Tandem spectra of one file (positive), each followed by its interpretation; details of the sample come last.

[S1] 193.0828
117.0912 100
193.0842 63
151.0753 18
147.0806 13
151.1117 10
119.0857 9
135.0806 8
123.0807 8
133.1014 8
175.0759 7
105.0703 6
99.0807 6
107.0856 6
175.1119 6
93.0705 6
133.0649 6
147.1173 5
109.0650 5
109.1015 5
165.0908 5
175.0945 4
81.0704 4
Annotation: Best ion formula, uncertain: C9H14NaO3+. The call may need more than this one scan. RT 3.5 min.
Peak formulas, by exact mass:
  193.0842 precursor
  151.0753 C9H11O2+ (H3NaO lost)
  135.0806 C9H11O+ (H3NaO2 lost)
  133.0649 C9H9O+ (H5NaO2 lost)
  119.0857 C9H11+ (H3NaO3 lost)
  117.0912 C6H13O2+ (C3HNaO lost)
  109.1015 C8H13+ (CHNaO3 lost)
  109.0650 C7H9O+ (C2H5NaO2 lost)
  107.0856 C8H11+ (CH3NaO3 lost)
  105.0703 C8H9+ (CH5NaO3 lost)
  99.0807 C6H11O+ (C3H3NaO2 lost)
  93.0705 C7H9+ (C2H5NaO3 lost)
  81.0704 C6H9+ (C3H5NaO3 lost)

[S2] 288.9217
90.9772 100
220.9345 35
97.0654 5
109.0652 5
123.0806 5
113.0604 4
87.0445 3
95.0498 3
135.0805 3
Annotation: Reads as inorganic or metal-containing ion. RT 3.4 min.

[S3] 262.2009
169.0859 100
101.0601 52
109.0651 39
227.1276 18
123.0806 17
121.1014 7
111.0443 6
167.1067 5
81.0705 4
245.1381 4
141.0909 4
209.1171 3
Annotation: Best ion formula, uncertain: C13H28NO4+. The call may need more than this one scan. Some main peaks are unassigned, so the spectrum may be mixed. RT 3.3 min.

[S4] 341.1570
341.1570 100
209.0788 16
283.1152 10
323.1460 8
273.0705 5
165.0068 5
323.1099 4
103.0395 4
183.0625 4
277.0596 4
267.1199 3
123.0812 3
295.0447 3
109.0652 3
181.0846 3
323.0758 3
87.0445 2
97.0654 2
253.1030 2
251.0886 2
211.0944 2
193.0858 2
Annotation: Best ion formula, uncertain: C15H26NaO7+. RT 3.5 min.
Peak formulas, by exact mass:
  341.1570 precursor
  323.1460 C15H24NaO6+ (H2O lost)
  283.1152 C12H20NaO6+ (C3H6O lost)
  267.1199 C12H20NaO5+ (C3H6O2 lost)
  251.0886 C11H16NaO5+ (C4H10O2 lost)
  211.0944 C9H16NaO4+ (C6H10O3 lost)
  209.0788 C9H14NaO4+ (C6H12O3 lost)
  183.0625 C7H12NaO4+ (C8H14O3 lost)
  181.0846 C8H14NaO3+ (C7H12O4 lost)
  109.0652 C7H9O+
  103.0395 C4H7O3+
  97.0654 C6H9O+
  87.0445 C4H7O2+

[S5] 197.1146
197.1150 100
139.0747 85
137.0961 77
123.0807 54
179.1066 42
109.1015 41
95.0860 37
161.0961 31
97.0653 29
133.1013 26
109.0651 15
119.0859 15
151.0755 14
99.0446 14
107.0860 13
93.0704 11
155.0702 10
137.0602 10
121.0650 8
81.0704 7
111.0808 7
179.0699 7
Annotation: Ion C9H18NaO3+, likely [M+Na]+ of C9H18O3; structure open. This scan alone may not settle the call. RT 3.2 min.
Peak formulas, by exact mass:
  197.1150 precursor
  119.0859 C9H11+ (H7NaO3 lost)
  111.0808 C7H11O+ (C2H7NaO2 lost)
  109.1015 C8H13+ (CH5NaO3 lost)
  109.0651 C7H9O+ (C2H9NaO2 lost)
  107.0860 C8H11+ (CH7NaO3 lost)
  99.0446 C5H7O2+ (C4H11NaO lost)
  97.0653 C6H9O+ (C3H9NaO2 lost)
  95.0860 C7H11+ (C2H7NaO3 lost)
  93.0704 C7H9+ (C2H9NaO3 lost)
  81.0704 C6H9+ (C3H9NaO3 lost)

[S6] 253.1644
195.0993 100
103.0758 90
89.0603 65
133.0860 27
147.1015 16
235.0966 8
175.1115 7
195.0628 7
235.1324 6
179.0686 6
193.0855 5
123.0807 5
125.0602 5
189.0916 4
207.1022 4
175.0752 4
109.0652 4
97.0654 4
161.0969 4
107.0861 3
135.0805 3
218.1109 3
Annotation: Composition C11H25O6+; not identified further. Likely class: Organooxygen compounds. RT 3.2 min.
Peak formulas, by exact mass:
  147.1015 C7H15O3+ (C4H10O3 lost)
  133.0860 C6H13O3+ (C5H12O3 lost)
  125.0602 C7H9O2+ (C4H16O4 lost)
  103.0758 C5H11O2+ (C6H14O4 lost)
  89.0603 C4H9O2+ (C7H16O4 lost)

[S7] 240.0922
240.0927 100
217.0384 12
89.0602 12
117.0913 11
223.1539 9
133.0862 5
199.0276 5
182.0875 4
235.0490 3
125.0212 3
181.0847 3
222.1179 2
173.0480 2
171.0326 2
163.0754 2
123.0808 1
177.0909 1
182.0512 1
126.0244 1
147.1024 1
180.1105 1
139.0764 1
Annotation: Low-mass fragments fit 147.1024 C7H15O3+, 89.0602 C4H9O2+. Often a marker: 89.0602 (polyethylene glycol unit); isomers are possible. No confident formula. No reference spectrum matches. RT 3.4 min.

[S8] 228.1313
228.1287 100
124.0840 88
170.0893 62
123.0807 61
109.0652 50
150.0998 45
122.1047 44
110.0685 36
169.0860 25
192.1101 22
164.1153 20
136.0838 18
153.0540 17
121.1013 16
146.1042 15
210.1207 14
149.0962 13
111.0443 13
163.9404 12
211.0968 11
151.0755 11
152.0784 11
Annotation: Losses from the precursor: H2O to 210.1207, 2 H2O to 192.1101, CH2O2 + H2O to 164.1153. No confident formula. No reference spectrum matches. RT 3.2 min.

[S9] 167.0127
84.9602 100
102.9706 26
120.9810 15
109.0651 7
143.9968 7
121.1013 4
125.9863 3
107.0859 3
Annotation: Reads as inorganic or metal-containing ion. RT 3.5 min.

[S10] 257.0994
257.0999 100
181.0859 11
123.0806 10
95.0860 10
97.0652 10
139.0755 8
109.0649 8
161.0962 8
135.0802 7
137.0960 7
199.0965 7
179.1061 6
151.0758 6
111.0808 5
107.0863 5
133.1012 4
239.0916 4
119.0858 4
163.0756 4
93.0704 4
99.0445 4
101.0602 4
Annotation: Best ion formula, uncertain: C10H18NaO6+. RT 3.3 min.
Peak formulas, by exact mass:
  257.0999 precursor
  199.0965 C10H15O4+ (H3NaO2 lost)
  181.0859 C10H13O3+ (H5NaO3 lost)
  163.0756 C10H11O2+ (H7NaO4 lost)
  151.0758 C9H11O2+ (CH7NaO4 lost)
  139.0755 C8H11O2+ (C2H7NaO4 lost)
  135.0802 C9H11O+ (CH7NaO5 lost)
  119.0858 C9H11+ (CH7NaO6 lost)
  111.0808 C7H11O+ (C3H7NaO5 lost)
  109.0649 C7H9O+ (C3H9NaO5 lost)
  107.0863 C8H11+ (C2H7NaO6 lost)
  101.0602 C5H9O2+ (C5H9NaO4 lost)
  99.0445 C5H7O2+ (C5H11NaO4 lost)
  97.0652 C6H9O+ (C4H9NaO5 lost)
  95.0860 C7H11+ (C3H7NaO6 lost)
  93.0704 C7H9+ (C3H9NaO6 lost)

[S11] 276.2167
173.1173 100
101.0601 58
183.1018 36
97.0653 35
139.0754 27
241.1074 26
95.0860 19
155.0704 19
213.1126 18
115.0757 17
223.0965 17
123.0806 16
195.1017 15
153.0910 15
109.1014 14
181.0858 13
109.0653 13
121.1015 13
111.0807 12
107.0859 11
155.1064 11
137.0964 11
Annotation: Ion C14H30NO4+, likely [M+NH4]+ of C14H26O4; structure open. RT 3.4 min.
Peak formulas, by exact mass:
  173.1173 C9H17O3+ (C5H13NO lost)
  139.0754 C8H11O2+ (C6H19NO2 lost)
  115.0757 C6H11O2+ (C8H19NO2 lost)
  111.0807 C7H11O+ (C7H19NO3 lost)
  109.1014 C8H13+ (C6H17NO4 lost)
  109.0653 C7H9O+ (C7H21NO3 lost)
  107.0859 C8H11+ (C6H19NO4 lost)
  101.0601 C5H9O2+ (C9H21NO2 lost)
  97.0653 C6H9O+ (C8H21NO3 lost)
  95.0860 C7H11+ (C7H19NO4 lost)

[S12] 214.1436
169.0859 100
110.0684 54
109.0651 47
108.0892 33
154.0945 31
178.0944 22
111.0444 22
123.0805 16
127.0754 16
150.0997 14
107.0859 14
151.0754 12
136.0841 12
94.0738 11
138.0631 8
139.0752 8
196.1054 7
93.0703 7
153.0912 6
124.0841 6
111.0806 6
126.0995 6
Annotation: Ion C11H20NO3+, likely [M+NH4]+ of C11H16O3; structure open. RT 3.5 min.
Peak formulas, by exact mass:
  169.0859 C9H13O3+ (C2H7N lost)
  153.0912 C9H13O2+ (C2H7NO lost)
  151.0754 C9H11O2+ (C2H9NO lost)
  139.0752 C8H11O2+ (C3H9NO lost)
  127.0754 C7H11O2+ (C4H9NO lost)
  111.0806 C7H11O+ (C4H9NO2 lost)
  111.0444 C6H7O2+ (C5H13NO lost)
  109.0651 C7H9O+ (C4H11NO2 lost)
  107.0859 C8H11+ (C3H9NO3 lost)
  93.0703 C7H9+ (C4H11NO3 lost)

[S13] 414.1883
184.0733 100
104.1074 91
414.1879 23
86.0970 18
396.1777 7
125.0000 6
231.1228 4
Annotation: A weak lead: LPC 8:1;O2, C16H32NO9P, [M+H]+. RT 3.3 min.
Peak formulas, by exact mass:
  414.1879 precursor
  396.1777 C16H31NO8P+ (H2O lost)
  184.0733 C5H15NO4P+
  125.0000 C2H6O4P+
  104.1074 C5H14NO+
  86.0970 C5H12N+

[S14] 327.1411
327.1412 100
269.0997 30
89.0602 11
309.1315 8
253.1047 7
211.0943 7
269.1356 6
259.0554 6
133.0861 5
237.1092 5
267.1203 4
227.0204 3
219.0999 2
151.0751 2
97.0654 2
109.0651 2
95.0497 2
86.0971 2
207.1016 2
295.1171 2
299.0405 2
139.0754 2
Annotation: Ion C14H24NaO7+, likely [M+Na]+ of C14H24O7; structure open. RT 3.5 min.
Peak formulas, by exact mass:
  327.1412 precursor
  309.1315 C14H22NaO6+ (H2O lost)
  295.1171 C13H20NaO6+ (CH4O lost)
  269.1356 C12H22NaO5+ (C2H2O2 lost)
  269.0997 C11H18NaO6+ (C3H6O lost)
  267.1203 C12H20NaO5+ (C2H4O2 lost)
  253.1047 C11H18NaO5+ (C3H6O2 lost)
  237.1092 C11H18NaO4+ (C3H6O3 lost)
  219.0999 C11H16NaO3+ (C3H8O4 lost)
  211.0943 C9H16NaO4+ (C5H8O3 lost)
  207.1016 C12H15O3+ (C2H9NaO4 lost)
  151.0751 C9H11O2+ (C5H13NaO5 lost)
  139.0754 C8H11O2+ (C6H13NaO5 lost)
  133.0861 C6H13O3+ (C8H11NaO4 lost)
  109.0651 C7H9O+
  97.0654 C6H9O+
  95.0497 C6H7O+
  89.0602 C4H9O2+

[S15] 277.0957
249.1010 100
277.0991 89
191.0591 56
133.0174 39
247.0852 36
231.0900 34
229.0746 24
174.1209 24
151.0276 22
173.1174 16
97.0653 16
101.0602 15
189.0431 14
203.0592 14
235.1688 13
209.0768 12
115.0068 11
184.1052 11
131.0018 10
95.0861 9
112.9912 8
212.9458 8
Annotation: Likely calcium adduct ion: CaC10H21O6+. RT 3.3 min.

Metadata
Instrument: Q Exactive
Study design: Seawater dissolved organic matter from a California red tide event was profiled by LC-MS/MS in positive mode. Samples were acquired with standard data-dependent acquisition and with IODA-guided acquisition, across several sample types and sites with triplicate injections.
This injection: run type: blank; method: IODA acquisition, positive mode
Project: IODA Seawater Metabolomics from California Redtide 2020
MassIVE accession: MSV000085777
